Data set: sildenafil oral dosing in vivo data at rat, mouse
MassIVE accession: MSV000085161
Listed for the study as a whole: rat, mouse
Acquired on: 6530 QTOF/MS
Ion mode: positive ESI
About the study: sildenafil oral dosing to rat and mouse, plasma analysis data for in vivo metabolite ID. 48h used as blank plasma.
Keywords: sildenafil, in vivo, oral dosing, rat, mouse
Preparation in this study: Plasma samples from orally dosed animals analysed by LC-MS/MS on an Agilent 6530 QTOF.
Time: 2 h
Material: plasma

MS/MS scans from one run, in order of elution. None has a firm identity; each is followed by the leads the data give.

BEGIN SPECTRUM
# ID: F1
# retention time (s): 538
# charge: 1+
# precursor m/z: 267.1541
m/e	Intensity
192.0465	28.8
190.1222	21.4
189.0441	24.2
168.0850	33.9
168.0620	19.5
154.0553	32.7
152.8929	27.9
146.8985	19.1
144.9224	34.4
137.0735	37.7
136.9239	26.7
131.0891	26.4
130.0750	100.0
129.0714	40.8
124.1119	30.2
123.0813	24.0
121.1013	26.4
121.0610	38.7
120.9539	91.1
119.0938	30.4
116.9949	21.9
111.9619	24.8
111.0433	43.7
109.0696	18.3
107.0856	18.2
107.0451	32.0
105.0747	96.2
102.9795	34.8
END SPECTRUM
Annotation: Small ions: 124.1119 C8H14N+, 121.1013 C9H13+, 107.0856 C8H11+. No formula scored well. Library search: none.

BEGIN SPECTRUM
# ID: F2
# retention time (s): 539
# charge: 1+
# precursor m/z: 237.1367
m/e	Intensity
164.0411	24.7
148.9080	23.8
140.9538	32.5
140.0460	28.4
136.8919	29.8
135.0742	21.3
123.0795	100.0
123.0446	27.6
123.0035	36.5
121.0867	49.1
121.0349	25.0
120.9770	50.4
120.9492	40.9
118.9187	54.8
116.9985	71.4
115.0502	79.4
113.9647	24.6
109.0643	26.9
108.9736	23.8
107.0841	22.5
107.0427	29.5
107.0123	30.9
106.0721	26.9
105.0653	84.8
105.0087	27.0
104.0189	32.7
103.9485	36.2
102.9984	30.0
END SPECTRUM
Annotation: Small ions: 105.0653 C3H9N2O2+. No formula scored well. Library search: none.

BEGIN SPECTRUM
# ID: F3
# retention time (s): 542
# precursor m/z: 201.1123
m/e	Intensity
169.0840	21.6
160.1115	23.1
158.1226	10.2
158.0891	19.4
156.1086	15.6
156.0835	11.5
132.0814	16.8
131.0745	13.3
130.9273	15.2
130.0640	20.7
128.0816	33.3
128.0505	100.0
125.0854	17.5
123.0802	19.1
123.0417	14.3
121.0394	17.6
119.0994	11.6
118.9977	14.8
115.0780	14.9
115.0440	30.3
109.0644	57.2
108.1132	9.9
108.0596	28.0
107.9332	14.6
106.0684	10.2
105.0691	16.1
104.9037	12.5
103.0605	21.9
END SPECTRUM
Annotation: Tentative composition C10H17O4+. Much of the strong signal is not assigned to this ion.

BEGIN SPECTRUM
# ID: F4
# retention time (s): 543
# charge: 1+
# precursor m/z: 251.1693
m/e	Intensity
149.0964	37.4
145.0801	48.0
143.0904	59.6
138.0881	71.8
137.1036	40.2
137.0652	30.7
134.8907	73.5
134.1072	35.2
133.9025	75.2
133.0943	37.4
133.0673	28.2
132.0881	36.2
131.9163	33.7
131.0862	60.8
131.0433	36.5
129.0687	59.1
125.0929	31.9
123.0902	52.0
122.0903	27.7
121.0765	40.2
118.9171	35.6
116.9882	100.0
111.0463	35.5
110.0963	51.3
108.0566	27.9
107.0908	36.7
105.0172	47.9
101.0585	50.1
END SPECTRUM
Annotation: No formula scored well. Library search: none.

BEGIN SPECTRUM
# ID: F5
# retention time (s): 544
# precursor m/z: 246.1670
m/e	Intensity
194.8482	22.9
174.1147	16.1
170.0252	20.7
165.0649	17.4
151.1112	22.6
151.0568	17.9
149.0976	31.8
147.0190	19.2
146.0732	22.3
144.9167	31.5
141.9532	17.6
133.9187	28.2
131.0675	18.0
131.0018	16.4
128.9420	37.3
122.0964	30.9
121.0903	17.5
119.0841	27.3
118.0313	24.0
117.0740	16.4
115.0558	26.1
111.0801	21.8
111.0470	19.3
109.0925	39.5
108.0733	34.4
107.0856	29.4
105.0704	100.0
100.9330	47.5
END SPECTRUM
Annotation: No formula scored well. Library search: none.

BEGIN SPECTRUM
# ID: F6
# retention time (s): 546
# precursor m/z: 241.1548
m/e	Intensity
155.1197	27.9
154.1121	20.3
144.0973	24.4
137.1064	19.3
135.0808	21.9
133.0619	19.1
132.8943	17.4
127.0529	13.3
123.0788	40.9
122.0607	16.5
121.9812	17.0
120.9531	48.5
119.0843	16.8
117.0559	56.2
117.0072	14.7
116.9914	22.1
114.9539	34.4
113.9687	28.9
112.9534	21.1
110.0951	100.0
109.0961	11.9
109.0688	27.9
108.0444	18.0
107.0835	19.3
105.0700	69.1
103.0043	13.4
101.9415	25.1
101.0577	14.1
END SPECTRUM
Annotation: Tentative composition C12H21N2O3+. Much of the strong signal is not assigned to this ion.

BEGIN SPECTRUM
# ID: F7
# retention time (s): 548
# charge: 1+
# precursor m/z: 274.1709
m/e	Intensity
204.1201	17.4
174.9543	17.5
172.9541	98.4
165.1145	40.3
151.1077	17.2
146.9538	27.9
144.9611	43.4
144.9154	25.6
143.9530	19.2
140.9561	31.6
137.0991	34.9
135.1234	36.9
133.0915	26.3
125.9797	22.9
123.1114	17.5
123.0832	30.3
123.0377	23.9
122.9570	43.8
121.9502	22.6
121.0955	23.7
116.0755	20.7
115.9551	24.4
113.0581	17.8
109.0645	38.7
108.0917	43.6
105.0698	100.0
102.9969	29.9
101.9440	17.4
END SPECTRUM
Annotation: No formula scored well. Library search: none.

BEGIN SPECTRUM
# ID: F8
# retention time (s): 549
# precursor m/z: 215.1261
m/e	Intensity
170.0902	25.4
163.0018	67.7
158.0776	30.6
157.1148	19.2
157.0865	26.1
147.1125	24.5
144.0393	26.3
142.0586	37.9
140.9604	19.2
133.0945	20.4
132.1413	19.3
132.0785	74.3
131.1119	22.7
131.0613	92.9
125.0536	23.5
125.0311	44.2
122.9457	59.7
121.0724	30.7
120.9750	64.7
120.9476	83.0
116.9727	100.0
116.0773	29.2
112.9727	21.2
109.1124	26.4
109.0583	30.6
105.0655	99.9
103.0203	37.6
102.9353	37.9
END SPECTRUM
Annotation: Small ions: 157.0865 C8H13O3+, 147.1125 C6H15N2O2+. No formula scored well. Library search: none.

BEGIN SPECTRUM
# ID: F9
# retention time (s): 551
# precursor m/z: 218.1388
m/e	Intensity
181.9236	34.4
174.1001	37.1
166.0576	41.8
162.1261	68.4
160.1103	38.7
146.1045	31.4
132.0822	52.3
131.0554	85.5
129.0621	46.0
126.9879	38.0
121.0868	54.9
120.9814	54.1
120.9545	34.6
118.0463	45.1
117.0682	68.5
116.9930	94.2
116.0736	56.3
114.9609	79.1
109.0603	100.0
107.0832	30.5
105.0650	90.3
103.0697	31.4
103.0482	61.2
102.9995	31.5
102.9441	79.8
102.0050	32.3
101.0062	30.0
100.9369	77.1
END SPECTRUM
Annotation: Tentative composition C10H20NO4+. Much of the strong signal is not assigned to this ion.

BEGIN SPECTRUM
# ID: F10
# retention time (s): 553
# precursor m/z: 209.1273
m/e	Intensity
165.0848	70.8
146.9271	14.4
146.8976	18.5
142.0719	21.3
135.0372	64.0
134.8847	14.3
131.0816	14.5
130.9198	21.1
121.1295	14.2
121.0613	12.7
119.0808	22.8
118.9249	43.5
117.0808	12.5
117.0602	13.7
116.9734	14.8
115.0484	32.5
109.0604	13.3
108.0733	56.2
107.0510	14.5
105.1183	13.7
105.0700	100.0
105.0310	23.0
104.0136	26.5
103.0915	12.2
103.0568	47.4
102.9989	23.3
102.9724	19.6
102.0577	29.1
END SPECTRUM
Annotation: The ion at 105.0700 would be the monomer if this is a proton-bound dimer. Small ions: 119.0808 C4H11N2O2+, 105.0700 C8H9+. No formula scored well. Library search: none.

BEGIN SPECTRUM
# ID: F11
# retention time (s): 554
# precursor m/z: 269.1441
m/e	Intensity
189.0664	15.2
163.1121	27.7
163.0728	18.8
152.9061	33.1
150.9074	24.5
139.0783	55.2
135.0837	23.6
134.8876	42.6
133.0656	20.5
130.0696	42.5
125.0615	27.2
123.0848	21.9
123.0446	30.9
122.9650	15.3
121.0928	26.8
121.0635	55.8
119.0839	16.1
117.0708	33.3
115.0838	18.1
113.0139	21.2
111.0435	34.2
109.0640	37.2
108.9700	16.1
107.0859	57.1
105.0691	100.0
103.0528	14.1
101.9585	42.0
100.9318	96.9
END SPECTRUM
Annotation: Small ions: 117.0708 C9H9+. No formula scored well. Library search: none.

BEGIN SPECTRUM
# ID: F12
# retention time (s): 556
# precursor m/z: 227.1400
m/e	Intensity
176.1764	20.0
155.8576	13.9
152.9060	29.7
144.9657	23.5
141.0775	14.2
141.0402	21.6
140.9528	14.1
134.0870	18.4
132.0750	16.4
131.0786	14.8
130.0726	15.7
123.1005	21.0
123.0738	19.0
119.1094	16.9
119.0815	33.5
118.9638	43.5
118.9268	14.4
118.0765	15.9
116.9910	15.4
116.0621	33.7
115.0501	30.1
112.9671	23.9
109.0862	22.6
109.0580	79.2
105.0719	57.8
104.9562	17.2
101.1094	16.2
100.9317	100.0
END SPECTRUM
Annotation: Small ions: 119.0815 C4H11N2O2+, 115.0501 C4H7N2O2+. No formula scored well. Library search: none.

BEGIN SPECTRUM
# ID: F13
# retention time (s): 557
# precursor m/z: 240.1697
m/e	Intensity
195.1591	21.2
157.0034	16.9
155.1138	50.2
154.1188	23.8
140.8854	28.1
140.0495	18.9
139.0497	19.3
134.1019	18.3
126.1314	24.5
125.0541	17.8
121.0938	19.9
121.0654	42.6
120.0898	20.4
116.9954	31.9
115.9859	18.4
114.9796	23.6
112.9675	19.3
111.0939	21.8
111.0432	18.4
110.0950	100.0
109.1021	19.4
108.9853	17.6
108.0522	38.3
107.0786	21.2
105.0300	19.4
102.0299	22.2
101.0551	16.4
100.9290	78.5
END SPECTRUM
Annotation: Small ions: 139.0497 C6H7N2O2+, 121.0654 C8H9O+, 109.1021 C8H13+. No formula scored well. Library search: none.

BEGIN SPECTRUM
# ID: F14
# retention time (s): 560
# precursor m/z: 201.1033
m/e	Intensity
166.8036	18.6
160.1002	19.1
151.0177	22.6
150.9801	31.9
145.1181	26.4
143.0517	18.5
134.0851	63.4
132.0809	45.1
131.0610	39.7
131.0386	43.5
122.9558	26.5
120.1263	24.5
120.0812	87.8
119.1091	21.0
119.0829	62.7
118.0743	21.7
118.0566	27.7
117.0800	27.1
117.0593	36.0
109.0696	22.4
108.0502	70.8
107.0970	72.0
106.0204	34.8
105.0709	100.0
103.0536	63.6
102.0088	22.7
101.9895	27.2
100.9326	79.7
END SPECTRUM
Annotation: Tentative composition C12H13N2O+. Much of the strong signal is not assigned to this ion.

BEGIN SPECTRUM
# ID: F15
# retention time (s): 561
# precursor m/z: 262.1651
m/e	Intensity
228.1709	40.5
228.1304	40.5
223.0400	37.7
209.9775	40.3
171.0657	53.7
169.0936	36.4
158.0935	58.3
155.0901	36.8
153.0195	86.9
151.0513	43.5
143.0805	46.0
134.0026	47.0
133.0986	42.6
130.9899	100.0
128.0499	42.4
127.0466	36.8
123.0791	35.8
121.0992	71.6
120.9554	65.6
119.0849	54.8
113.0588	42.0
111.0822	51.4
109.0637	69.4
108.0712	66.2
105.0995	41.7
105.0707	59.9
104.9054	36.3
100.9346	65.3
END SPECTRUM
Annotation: Tentative composition C12H24NO5+. This scan alone may not settle the call. Much of the strong signal is not assigned to this ion.
